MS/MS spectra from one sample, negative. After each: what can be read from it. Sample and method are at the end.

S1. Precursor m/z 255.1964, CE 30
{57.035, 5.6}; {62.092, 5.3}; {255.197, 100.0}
Ion formula C15H27O3-; adduct and structure open. A better scan would help confirm this. The spectrum may be mixed. Elutes at 792 s.
Assigned peaks: 57.035: C3H5O-; 255.197: precursor

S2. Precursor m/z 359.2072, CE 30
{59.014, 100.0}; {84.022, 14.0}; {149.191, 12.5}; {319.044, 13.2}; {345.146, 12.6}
Ion formula probably C18H31O7-. The spectrum may be mixed. Elutes at 792 s.
Assigned peaks: 59.014: C2H3O2-

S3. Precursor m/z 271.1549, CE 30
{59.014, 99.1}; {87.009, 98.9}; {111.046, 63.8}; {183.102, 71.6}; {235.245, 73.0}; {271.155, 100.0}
Ion formula probably C14H23O5-. The spectrum may be mixed. Elutes at 791 s.
Assigned peaks: 59.014: C2H3O2-; 87.009: C3H3O3-; 111.046: C6H7O2-; 183.102: C10H15O3-; 271.155: precursor

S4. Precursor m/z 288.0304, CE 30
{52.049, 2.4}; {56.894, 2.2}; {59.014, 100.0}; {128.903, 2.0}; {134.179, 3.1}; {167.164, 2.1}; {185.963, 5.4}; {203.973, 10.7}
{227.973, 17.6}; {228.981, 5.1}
Ranked ion formulas (unconfirmed): C11H12Cl2N3O2- 0.16. The spectrum may be mixed. Elutes at 792 s.

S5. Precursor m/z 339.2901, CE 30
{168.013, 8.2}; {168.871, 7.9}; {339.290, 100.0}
Ion formula probably C21H39O3-. A better scan would help confirm this. The spectrum may be mixed. Elutes at 791 s.

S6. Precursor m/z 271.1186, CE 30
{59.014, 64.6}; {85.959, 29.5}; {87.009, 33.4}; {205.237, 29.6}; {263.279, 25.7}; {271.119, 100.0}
Ion formula probably C13H19O6-. Elutes at 792 s.
Assigned peaks: 59.014: C2H3O2-; 87.009: C3H3O3-; 271.119: precursor

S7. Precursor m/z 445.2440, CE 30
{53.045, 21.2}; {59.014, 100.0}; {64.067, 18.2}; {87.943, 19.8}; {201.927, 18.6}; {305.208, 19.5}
Ion formula probably C22H37O9-. A better scan would help confirm this. The spectrum may be mixed. Elutes at 793 s.
Assigned peaks: 59.014: C2H3O2-

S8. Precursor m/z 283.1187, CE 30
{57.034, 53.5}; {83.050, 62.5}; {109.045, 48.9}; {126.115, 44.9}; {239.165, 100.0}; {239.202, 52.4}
Ion formula probably C14H19O6-. A better scan would help confirm this. The spectrum may be mixed. Elutes at 791 s.

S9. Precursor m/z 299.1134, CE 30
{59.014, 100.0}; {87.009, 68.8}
Ion formula probably C14H19O7-. A better scan would help confirm this. The spectrum may be mixed. Elutes at 793 s.
Assigned peaks: 59.014: C2H3O2-; 87.009: C3H3O3-

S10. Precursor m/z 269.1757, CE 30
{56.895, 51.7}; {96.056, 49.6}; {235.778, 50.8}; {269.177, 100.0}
Ion formula C15H25O4-; adduct and structure open. A better scan would help confirm this. The spectrum may be mixed. Elutes at 791 s.

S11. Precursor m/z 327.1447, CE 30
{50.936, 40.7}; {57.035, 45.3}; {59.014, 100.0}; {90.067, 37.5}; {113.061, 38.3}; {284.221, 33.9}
Ion formula probably C16H23O7-. The spectrum may be mixed. Elutes at 792 s.
Assigned peaks: 57.035: C3H5O-; 59.014: C2H3O2-; 113.061: C6H9O2-

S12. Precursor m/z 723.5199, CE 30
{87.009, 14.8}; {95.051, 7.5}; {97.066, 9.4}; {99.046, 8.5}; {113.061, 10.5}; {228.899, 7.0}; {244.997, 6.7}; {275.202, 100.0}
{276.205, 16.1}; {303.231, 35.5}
No confident match or formula. Elutes at 792 s.

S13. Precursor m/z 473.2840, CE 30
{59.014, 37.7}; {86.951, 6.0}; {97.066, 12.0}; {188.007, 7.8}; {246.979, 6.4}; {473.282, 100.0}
Not annotated. The spectrum may be mixed. Elutes at 793 s.

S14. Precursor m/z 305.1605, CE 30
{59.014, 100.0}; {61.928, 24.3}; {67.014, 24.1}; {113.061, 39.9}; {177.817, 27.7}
Ion formula C14H25O7-; adduct and structure open. A better scan would help confirm this. Elutes at 792 s.
Assigned peaks: 59.014: C2H3O2-; 113.061: C6H9O2-

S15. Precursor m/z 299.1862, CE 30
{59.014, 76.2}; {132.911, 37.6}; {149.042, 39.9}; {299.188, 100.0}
Ion formula C16H27O5-; adduct and structure open. A better scan would help confirm this. The spectrum may be mixed. Elutes at 791 s.

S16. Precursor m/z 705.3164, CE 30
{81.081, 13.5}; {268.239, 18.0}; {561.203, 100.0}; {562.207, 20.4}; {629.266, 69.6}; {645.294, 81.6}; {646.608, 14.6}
No confident match or formula. Elutes at 792 s.

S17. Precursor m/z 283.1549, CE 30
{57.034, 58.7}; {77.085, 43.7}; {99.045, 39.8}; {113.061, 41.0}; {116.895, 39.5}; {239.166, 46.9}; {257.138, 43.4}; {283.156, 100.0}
Ion formula probably C15H23O5-. The spectrum may be mixed. Elutes at 793 s.
Assigned peaks: 57.034: C3H5O-; 99.045: C5H7O2-; 113.061: C6H9O2-; 239.166: C14H23O3-; 283.156: precursor

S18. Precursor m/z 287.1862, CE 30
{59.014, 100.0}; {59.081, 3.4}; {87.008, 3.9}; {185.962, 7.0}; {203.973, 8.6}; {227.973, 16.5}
Ion formula probably C15H27O5-. This ion alone may not settle the call. The spectrum may be mixed. Elutes at 792 s.
Assigned peaks: 59.014: C2H3O2-

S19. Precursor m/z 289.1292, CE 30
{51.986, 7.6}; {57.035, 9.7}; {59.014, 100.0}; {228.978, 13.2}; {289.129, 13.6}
Ion formula probably C13H21O7-. The spectrum may be mixed. Elutes at 791 s.
Assigned peaks: 57.035: C3H5O-; 59.014: C2H3O2-; 289.129: precursor

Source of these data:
MS platform: Thermo Orbitrap ID-X Tribrid
Method: negative mode lipidomics, C18
Run type: pooled QC
This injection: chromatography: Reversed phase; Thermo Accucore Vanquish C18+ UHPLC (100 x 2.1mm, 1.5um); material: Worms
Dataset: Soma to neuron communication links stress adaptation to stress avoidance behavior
